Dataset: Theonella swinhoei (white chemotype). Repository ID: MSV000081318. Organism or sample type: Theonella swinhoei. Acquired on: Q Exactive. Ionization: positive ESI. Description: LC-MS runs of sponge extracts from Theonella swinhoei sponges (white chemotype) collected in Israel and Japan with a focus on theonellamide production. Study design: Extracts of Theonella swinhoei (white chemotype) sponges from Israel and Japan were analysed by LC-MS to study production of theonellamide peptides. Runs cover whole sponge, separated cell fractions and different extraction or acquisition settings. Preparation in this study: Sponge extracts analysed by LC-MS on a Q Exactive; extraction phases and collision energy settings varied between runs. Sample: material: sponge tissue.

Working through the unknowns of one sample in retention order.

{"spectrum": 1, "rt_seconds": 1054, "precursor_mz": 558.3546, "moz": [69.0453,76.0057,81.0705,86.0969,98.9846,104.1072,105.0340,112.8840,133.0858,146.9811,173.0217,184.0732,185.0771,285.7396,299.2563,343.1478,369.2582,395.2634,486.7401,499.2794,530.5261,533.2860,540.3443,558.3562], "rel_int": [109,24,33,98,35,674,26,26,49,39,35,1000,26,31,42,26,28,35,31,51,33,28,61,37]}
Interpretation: By mass alone: 104.1072 C5H14NO+, 86.0969 C5H12N+, 69.0453 C3H5N2+. No formula scored well. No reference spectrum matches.

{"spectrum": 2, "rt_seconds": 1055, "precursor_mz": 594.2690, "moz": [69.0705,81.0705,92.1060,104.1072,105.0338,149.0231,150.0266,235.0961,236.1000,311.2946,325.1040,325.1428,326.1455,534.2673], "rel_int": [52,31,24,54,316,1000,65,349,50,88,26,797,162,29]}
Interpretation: By mass alone: 104.1072 C5H14NO+, 69.0705 C5H9+. No formula scored well. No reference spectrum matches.

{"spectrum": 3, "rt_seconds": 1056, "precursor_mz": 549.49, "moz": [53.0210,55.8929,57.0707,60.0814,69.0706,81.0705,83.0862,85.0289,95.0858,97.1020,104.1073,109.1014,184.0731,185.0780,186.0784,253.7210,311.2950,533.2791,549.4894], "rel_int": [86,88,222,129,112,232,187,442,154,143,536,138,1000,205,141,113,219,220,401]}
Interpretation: By mass alone: 104.1073 C5H14NO+, 85.0289 C4H5O2+, 81.0705 C6H9+. No formula scored well. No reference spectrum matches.

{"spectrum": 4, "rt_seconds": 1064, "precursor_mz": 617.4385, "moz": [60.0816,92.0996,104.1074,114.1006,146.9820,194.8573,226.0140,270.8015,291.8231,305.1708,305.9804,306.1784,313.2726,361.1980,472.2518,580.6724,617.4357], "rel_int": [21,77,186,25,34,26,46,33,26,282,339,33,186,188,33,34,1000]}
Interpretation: By mass alone: 104.1074 C5H14NO+, 60.0816 C3H10N+. No formula scored well. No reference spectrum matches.

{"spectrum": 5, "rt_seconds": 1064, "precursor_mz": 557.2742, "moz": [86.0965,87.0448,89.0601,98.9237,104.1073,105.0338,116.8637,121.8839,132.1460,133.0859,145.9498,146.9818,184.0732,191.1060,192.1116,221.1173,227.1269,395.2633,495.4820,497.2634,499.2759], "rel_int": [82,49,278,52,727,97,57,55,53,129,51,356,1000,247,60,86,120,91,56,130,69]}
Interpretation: By mass alone: 104.1073 C5H14NO+, 89.0601 C4H9O2+, 86.0965 C5H12N+. No formula scored well. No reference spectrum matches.

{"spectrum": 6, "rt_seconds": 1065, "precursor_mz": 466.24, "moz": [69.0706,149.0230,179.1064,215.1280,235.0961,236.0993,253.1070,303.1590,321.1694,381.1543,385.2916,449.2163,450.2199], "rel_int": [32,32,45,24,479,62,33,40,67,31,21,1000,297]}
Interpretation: No formula scored well. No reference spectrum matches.

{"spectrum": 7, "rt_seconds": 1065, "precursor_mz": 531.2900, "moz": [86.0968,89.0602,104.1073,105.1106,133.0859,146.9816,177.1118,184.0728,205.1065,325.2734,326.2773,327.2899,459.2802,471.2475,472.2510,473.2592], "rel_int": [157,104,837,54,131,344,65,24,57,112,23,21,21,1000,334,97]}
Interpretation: By mass alone: 104.1073 C5H14NO+, 89.0602 C4H9O2+, 86.0968 C5H12N+. No formula scored well. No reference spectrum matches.

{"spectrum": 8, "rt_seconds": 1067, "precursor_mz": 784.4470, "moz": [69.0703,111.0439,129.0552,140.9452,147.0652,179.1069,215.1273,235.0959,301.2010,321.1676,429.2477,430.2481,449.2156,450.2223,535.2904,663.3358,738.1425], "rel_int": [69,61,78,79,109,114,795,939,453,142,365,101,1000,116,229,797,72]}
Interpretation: By mass alone: 129.0552 C6H9O3+, 69.0703 C5H9+. No formula scored well. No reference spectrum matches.

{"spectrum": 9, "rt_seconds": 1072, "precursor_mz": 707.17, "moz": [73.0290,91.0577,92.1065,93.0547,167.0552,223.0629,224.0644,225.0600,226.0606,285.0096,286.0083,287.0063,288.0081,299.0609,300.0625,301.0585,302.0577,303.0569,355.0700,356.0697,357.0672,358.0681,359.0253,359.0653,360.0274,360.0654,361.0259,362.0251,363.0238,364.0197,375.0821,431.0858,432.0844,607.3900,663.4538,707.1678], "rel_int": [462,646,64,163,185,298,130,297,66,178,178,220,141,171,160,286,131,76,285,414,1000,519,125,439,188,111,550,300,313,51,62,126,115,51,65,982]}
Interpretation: By mass alone: 93.0547 C3H9O3+, 73.0290 C3H5O2+. No formula scored well. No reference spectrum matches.

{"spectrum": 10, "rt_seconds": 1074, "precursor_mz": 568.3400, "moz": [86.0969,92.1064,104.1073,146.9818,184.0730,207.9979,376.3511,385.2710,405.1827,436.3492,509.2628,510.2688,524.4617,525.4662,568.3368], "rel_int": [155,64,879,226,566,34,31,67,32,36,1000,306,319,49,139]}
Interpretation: By mass alone: 104.1073 C5H14NO+, 86.0969 C5H12N+. No formula scored well. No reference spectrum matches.

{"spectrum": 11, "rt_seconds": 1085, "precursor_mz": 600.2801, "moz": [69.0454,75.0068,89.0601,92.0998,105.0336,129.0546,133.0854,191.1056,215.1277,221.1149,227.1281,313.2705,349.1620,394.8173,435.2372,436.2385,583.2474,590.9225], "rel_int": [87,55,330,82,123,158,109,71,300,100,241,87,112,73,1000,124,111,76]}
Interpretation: By mass alone: 89.0601 C4H9O2+, 69.0454 C3H5N2+. No formula scored well. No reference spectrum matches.

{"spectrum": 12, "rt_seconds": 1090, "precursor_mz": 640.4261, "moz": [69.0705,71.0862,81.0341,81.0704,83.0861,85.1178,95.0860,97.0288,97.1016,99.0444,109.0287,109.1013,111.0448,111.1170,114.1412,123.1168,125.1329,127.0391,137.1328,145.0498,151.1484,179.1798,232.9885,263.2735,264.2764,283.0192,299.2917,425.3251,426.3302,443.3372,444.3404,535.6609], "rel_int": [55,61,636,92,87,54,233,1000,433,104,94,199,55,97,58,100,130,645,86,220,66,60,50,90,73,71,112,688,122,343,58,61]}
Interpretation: By mass alone: 127.0391 C6H7O3+, 97.0288 C5H5O2+, 81.0341 C5H5O+. No formula scored well. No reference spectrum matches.

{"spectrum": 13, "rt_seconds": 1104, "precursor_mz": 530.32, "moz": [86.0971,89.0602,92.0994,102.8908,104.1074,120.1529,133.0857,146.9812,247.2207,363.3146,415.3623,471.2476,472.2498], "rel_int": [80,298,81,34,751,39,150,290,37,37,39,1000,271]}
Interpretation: By mass alone: 104.1074 C5H14NO+, 89.0602 C4H9O2+, 86.0971 C5H12N+. No formula scored well. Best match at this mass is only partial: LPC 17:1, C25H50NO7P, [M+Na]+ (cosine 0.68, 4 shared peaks).

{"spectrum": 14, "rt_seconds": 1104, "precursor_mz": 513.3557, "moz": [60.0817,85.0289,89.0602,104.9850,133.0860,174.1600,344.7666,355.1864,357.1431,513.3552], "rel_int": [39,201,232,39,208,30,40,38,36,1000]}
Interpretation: By mass alone: 133.0860 C6H13O3+, 89.0602 C4H9O2+, 85.0289 C4H5O2+. No formula scored well. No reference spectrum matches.

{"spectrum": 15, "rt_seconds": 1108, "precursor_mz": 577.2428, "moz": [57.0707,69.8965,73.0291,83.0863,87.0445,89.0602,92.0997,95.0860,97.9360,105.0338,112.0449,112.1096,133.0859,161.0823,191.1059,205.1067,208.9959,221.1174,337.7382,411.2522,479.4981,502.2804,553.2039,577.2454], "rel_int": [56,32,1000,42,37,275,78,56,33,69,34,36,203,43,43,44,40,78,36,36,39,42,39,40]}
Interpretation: By mass alone: 89.0602 C4H9O2+, 73.0291 C3H5O2+, 57.0707 C4H9+. No formula scored well. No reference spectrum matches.

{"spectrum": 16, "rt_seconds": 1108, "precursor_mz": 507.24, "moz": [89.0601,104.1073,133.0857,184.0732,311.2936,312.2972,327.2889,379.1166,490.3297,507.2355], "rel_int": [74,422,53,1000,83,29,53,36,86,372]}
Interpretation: By mass alone: 104.1073 C5H14NO+, 89.0601 C4H9O2+. No formula scored well. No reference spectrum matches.
